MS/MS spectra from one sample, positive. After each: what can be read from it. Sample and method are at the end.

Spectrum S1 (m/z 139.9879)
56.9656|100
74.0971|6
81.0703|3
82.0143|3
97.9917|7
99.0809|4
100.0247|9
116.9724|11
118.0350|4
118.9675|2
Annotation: Reads as inorganic or metal-containing ion. Eluted at 7.3 min.

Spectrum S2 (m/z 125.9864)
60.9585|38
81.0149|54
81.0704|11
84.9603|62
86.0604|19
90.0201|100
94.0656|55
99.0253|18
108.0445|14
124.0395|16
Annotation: Not annotated. Eluted at 7.2 min.

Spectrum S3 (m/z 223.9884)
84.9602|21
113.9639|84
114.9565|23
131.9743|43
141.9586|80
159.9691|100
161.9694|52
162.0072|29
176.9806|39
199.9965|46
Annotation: Reads as inorganic or metal-containing ion. Eluted at 7.6 min.

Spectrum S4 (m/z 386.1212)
81.0706|11 C6H9+
89.0600|8 C4H9O2+
90.9773|13
95.0860|8 C7H11+
239.0546|49 C11H11O6+
240.0627|100 C12H11NNaO3+
241.0668|14
346.8993|11
384.3338|59
386.1222|19 C18H21NNaO7+ precursor
Annotation: Likely formula C18H21NO7 ([M+Na]+, ion C18H21NNaO7+). This ion alone may not settle the call. Eluted at 7.7 min.

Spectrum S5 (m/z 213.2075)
85.0766|53 C4H9N2+
88.9531|48
105.0038|14
112.1123|62 C7H14N+
129.1387|100 C7H17N2+ (C4H8N2 lost)
132.9027|27
148.9687|24
149.9404|12
149.9608|14
213.2069|30 C11H25N4+ precursor
Annotation: Ion formula probably C11H25N4+. This spectrum alone may not be enough to confirm it. Eluted at 7.6 min.

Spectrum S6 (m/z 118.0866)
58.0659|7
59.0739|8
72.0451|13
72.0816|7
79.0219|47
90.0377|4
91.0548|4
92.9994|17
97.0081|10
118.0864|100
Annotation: Ion formula probably C5H12NO2+. May be an in-source fragment. Eluted at 7.7 min.

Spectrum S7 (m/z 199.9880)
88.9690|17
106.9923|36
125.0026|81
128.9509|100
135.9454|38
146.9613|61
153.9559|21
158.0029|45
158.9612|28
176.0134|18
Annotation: Reads as iron adduct ion (FeC5H8N2O3+). Eluted at 7.1 min.

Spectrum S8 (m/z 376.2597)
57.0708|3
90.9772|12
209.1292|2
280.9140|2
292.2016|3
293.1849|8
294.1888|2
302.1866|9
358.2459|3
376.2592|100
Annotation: Ion formula probably C21H34N3O3+. This spectrum alone may not be enough to confirm it. Eluted at 7.5 min.

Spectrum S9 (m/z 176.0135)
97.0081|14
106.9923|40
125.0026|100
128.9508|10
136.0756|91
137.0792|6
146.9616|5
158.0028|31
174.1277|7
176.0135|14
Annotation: Precursor loses H2O to 158.0028. Eluted at 7.3 min.

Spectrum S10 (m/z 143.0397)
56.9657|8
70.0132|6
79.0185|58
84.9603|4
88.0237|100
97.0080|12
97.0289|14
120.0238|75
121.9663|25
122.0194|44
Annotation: Not annotated. Eluted at 7.5 min.

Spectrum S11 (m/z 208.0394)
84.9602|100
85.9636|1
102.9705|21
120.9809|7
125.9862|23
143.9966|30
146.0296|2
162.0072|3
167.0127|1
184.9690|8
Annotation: Reads as calcium adduct ion (CaC7H10N3O2+). Eluted at 7.7 min.

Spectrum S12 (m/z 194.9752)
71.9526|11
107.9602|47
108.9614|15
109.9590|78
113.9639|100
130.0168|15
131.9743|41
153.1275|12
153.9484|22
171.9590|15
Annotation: Reads as inorganic or metal-containing ion. Eluted at 7.5 min.

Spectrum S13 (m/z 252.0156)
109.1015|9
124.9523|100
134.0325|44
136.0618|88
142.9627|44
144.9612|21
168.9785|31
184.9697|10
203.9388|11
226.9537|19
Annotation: No annotation. Eluted at 7.6 min.

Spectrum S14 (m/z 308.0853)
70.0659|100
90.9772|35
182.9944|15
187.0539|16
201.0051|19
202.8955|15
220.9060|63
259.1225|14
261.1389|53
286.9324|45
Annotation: No confident match or formula. Eluted at 7.7 min.

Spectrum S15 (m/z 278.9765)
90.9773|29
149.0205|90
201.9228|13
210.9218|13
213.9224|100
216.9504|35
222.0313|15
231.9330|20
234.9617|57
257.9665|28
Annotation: Reads as inorganic or metal-containing ion. Eluted at 7.2 min.

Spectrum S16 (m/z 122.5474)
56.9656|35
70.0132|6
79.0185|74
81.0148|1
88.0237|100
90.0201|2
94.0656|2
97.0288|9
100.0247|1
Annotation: Unassigned. Eluted at 7.1 min.

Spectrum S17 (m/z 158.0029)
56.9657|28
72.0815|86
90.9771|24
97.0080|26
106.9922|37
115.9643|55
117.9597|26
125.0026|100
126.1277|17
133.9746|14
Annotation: No annotation. Eluted at 7.1 min.

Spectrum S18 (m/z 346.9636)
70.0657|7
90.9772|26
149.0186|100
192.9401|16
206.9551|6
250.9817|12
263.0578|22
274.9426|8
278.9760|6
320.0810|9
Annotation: Reads as inorganic or metal-containing ion. Eluted at 7.7 min.

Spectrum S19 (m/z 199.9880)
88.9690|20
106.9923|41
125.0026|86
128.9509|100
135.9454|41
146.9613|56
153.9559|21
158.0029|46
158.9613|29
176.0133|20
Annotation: Reads as iron adduct ion (FeC5H8N2O3+). Eluted at 7.5 min.

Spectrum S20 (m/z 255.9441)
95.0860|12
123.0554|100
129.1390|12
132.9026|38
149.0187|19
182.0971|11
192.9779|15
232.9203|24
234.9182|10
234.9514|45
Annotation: No confident match or formula. Eluted at 7.3 min.

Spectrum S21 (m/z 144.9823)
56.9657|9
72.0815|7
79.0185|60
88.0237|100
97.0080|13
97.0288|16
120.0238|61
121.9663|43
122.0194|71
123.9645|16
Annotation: Unassigned. Eluted at 7.2 min.

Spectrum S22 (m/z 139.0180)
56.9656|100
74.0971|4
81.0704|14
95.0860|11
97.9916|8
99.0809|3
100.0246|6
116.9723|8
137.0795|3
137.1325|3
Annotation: No confident match or formula. Eluted at 7.2 min.

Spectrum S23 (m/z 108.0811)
86.0068|2
87.0046|29
93.0578|100 C6H7N+•
94.0610|8
95.0122|1
96.0098|10
108.0811|91 C7H10N+ precursor
Annotation: Likely N-Methylaniline, CNc1ccccc1 or a close isomer (C7H9N, [M+H]+). Class: Organonitrogen compounds. Eluted at 7.7 min.
Possible structures for C7H9N [M+H]+ (probability): N-Methylaniline, CNc1ccccc1 0.29 | none of these 0.71

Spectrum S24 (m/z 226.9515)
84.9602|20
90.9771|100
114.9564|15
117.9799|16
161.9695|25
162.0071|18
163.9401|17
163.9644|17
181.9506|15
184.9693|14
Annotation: Reads as inorganic or metal-containing ion. Eluted at 7.1 min.

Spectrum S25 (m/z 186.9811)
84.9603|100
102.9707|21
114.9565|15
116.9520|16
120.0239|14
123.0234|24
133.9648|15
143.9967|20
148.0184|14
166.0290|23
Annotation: Reads as inorganic or metal-containing ion. Eluted at 7.2 min.

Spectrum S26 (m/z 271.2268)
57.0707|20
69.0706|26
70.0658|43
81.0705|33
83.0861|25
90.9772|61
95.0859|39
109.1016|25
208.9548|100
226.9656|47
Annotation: Small ions: 109.1016 C8H13+, 95.0859 C7H11+, 83.0861 C6H11+, 81.0705 C6H9+. Eluted at 7.5 min.

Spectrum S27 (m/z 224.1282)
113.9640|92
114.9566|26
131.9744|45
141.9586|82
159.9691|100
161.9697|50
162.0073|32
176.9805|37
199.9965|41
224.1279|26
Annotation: Ion formula probably C12H18NO3+. This spectrum alone may not be enough to confirm it. Much of the strong signal is not assigned to this ion. Eluted at 7.6 min.

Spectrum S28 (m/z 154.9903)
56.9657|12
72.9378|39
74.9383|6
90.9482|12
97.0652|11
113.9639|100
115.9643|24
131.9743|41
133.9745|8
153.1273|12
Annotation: Reads as inorganic or metal-containing ion. Eluted at 7.2 min.

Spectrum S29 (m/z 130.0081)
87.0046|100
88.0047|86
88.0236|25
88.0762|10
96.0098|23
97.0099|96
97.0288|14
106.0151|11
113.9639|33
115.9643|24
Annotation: Small ions: 97.0288 C5H5O2+. Eluted at 7.3 min.

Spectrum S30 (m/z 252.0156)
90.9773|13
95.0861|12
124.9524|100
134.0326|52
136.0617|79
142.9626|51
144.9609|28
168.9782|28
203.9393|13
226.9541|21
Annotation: No annotation. Eluted at 7.3 min.

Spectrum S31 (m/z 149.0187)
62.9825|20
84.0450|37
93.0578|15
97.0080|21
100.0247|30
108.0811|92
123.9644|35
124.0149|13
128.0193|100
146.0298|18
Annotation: Not annotated. Eluted at 7.2 min.

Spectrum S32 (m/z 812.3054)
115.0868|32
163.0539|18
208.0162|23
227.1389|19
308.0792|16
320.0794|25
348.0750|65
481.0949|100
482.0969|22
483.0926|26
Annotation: Small ions: 115.0868 C5H11N2O+. Eluted at 7.1 min.

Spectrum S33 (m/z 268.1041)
71.0862|8 C5H11+
81.0704|9 C6H9+
90.9771|32
95.0860|13 C7H11+
136.0618|100 C5H6N5+
140.9245|10
149.0184|17
152.0567|32 C5H6N5O+
220.9056|17
228.2325|9
Annotation: Likely formula C10H13N5O4 ([M+H]+, ion C10H14N5O4+). Eluted at 7.2 min.

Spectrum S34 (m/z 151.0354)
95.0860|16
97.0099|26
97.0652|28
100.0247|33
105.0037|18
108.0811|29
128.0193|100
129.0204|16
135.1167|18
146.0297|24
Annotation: No annotation. Eluted at 7.3 min.

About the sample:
Organism: Streptomyces nojiriensis
Mass spectrometer: Q Exactive HF
Study design: Test upload of LC-MS data from Streptomyces nojiriensis, strain JCM3382, with three runs that appear to be replicates.
This injection: strain: JCM3382
Project: Test upload 20210730 test Data set
Repository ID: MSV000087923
